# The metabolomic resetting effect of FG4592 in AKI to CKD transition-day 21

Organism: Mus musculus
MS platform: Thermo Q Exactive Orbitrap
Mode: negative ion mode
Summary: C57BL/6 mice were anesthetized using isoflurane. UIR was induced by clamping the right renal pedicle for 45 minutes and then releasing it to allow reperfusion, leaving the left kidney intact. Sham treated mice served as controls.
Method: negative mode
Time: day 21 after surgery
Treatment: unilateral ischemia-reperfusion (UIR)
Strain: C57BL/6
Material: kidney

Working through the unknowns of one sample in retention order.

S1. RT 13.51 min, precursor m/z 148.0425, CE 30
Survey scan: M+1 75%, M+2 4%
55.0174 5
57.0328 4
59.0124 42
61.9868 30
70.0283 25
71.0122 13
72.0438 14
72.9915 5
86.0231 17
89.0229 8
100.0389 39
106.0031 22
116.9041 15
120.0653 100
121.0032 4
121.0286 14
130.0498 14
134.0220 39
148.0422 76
Precursor loses CH4S to 100.0389. Fragments with one fitting formula: 86.0231 C3H4NO2-, 72.0438 C3H6NO-, 71.0122 C3H3O2-, 70.0283 C3H4NO-, 59.0124 C2H3O2-, 55.0174 C3H3O-.

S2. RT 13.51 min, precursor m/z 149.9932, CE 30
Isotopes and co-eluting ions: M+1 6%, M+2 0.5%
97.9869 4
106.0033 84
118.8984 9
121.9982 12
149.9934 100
C5N3O3-; most likely C5HN3O3 as [M-H]-. No structure assigned.
Structure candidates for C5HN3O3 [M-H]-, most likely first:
- [1,3]oxazolo[5,4-d]pyrimidine-2,5-dione, O=C1N=CC2=NC(=O)OC2=N1 (0.06)
- [1,2]oxazolo[3,4-d]pyridazine-3,7-dione, O=C1N=NC=C2C(=O)ON=C12 (0.05)
- other (0.89)
Peak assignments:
- 149.9934 precursor
- 121.9982 C4N3O2-
- 106.0033 C4N3O-

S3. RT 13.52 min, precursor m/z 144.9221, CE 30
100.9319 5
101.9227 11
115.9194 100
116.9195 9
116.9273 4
Reads as inorganic or metal-containing ion.

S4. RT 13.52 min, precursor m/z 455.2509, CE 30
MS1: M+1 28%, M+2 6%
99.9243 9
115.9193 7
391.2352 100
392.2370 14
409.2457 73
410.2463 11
Precursor loses CH2O2 to 409.2457, CH2O2 + H2O to 391.2352. Candidate ion formulas, none certain: C26H35N2O5-, score 0.45.

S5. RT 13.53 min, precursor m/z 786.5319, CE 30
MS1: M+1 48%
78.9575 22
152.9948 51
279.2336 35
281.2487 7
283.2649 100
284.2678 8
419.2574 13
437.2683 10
A weak lead: PS 36:2, C42H78NO10P, [M-H]-.
Peak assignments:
- 283.2649 C18H35O2-
- 281.2487 C18H33O2-
- 279.2336 C18H31O2-
- 152.9948 C3H6O5P-
- 78.9575 O3P-

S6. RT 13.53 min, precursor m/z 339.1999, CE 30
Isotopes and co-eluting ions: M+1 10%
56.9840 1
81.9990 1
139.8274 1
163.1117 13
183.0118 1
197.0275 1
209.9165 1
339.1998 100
C19H31O3S-; most likely C19H32O3S as [M-H]-. No structure assigned. Likely class: Benzene and substituted derivatives.
Structure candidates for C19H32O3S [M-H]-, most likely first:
- 4-tridecylbenzenesulfonic acid, CCCCCCCCCCCCCc1ccc(S(=O)(=O)O)cc1 (0.06)
- 4-tridecan-3-ylbenzenesulfonic acid, CCCCCCCCCCC(CC)c1ccc(S(=O)(=O)O)cc1 (0.04)
- 2-tridecylbenzenesulfonic acid, CCCCCCCCCCCCCc1ccccc1S(=O)(=O)O (0.03)
- other (0.87)
Peak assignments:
- 339.1998 precursor
- 197.0275 C9H9O3S-
- 183.0118 C8H7O3S-
- 163.1117 C11H15O-

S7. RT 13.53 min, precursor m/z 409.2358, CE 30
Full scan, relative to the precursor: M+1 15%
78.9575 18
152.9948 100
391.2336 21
Probably LPA 16:0, C19H39O7P, as [M-H]-.
Peak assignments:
- 152.9948 C3H6O5P-
- 78.9575 O3P-

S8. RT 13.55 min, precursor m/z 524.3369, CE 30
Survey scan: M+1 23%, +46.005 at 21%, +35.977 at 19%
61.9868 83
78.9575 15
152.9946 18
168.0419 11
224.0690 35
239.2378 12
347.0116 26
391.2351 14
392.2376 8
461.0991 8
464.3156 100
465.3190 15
Ion formula C25H51NO8P-; adduct and structure open. A better scan would help confirm this.

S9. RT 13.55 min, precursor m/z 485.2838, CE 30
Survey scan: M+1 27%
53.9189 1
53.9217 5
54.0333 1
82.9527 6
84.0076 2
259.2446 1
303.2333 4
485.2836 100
Fragments with one fitting formula: 84.0076 C3H2NO2-, 54.0333 C3H4N-.

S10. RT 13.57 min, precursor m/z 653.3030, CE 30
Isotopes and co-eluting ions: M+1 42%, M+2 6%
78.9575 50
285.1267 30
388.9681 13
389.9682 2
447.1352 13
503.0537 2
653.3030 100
Candidate ion formulas, none certain: C33H50O11P-, score 0.29.

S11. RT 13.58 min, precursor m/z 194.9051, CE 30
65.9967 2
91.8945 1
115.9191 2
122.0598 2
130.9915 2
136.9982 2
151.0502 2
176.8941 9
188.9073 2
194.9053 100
Reads as inorganic or metal-containing ion. A better scan would help confirm this.

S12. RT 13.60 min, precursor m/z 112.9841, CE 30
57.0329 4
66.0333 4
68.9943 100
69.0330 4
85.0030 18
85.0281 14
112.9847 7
Likely Trifluoroacetic acid, O=C(O)C(F)(F)F (C2HF3O2, [M-H]-). Likely class: Carboxylic acids and derivatives. A better scan would help confirm this.
Structure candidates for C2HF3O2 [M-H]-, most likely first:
- Trifluoroacetic acid, O=C(O)C(F)(F)F (0.77)
- other (0.23)
Peak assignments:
- 112.9847 precursor
- 68.9943 CF3-

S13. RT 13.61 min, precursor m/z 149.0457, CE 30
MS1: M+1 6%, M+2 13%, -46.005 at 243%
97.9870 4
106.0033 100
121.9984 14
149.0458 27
Ion formula C5H9O5-; adduct and structure open. This ion alone may not settle the call. Much of the strong signal is not assigned to this ion.

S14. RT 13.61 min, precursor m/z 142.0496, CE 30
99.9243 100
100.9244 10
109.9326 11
Reads as inorganic or metal-containing ion. The spectrum may be mixed.

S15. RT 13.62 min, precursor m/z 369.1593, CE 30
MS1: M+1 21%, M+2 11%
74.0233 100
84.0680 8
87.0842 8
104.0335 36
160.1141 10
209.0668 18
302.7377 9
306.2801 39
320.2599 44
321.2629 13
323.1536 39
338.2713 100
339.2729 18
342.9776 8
Precursor loses CH2O2 to 323.1536. Fragments with one fitting formula: 104.0335 C3H6NO3-, 74.0233 C2H4NO2-. Possible markers: 74.0233 (glycinate).

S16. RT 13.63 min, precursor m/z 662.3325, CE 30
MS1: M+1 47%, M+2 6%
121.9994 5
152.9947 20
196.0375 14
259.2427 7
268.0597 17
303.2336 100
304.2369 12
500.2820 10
C31H53NO12P-; most likely C31H54NO12P as [M-H]-. No structure assigned.
Structure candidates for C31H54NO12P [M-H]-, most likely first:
- CCCCCC=CCC=CCC=CCC=CCCCC(=O)OCC(O)COP(=O)(O)OCCNCC1(O)OCC(O)C(O)C1O (in silico) (0.07)
- CCCCCC=CCC=CCC=CCC=CCCCC(=O)OC(CO)COP(=O)(O)OCCNCC1(O)OCC(O)C(O)C1O (in silico) (0.06)
- other (0.87)
Peak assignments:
- 500.2820 C25H42NO9-
- 303.2336 C20H31O2-
- 259.2427 C19H31-
- 152.9947 C3H6O5P-
- 121.9994 C2H5NO3P-

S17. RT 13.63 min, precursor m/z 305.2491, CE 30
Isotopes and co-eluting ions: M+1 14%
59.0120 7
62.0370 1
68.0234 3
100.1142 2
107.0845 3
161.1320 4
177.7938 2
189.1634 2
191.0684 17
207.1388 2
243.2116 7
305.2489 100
Tentative composition C20H33O2-. Possibly formed in the source.
Peak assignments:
- 305.2489 precursor
- 243.2116 C18H27-
- 207.1388 C13H19O2-
- 189.1634 C14H21-
- 161.1320 C12H17-
- 107.0845 C8H11-
- 59.0120 C2H3O2-

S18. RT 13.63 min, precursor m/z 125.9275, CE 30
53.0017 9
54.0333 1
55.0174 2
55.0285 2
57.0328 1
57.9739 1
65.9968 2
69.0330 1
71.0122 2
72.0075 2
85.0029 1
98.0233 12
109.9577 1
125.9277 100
Not annotated.

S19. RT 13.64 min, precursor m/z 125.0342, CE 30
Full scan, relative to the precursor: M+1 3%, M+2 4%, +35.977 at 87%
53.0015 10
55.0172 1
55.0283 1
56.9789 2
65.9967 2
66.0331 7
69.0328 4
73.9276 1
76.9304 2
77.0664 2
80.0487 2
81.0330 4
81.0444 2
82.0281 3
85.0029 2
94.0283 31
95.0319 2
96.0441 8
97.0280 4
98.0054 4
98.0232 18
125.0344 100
C5H5N2O2-; most likely C5H6N2O2 as [M-H]-. No structure assigned.
